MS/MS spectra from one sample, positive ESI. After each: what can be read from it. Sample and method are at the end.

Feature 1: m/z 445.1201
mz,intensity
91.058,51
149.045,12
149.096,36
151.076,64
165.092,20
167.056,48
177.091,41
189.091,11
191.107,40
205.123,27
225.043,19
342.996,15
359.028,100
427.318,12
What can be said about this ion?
Ion formula probably C20H26KN2O5S+. Likely class: Carboxylic acids and derivatives. RT = 10.3 min.
Peak formulas, by exact mass: 91.058: C4H11S+; 149.045: C5H9O5+; 149.096: C10H13O+; 151.076: C9H11O2+; 165.092: C10H13O2+; 177.091: C11H13O2+; 189.091: C12H13O2+; 191.107: C12H15O2+; 205.123: C13H17O2+; 225.043: C11H10KN2O+

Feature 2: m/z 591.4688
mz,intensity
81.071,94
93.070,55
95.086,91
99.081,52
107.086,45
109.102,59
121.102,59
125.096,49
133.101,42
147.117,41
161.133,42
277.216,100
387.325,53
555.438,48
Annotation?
Fragments with one fitting formula: 161.133 C12H17+, 133.101 C10H13+, 121.102 C9H13+, 109.102 C8H13+, 107.086 C8H11+, 99.081 C6H11O+, 95.086 C7H11+, 93.070 C7H9+, 81.071 C6H9+. RT = 10.3 min

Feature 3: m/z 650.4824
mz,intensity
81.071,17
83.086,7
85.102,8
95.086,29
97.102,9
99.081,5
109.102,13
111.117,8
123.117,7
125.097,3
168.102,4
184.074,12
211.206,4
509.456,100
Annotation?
Ranked ion formulas (unconfirmed): C34H68NO10+ (94% of fragment height); C38H68NO5S+ (94% of fragment height). Fragments with one fitting formula: 123.117 C9H15+, 111.117 C8H15+, 109.102 C8H13+, 99.081 C6H11O+, 97.102 C7H13+, 95.086 C7H11+, 85.102 C6H13+, 83.086 C6H11+, 81.071 C6H9+. RT = 10.3 min

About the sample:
Species: Mus musculus
MS platform: Q Exactive
Extract: methanol-water (4:1)
Method: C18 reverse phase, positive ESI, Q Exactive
Health: healthy
Material: feces
Time: day 75
Treatment: iron-enriched diet (0.6% Fe)
Dataset: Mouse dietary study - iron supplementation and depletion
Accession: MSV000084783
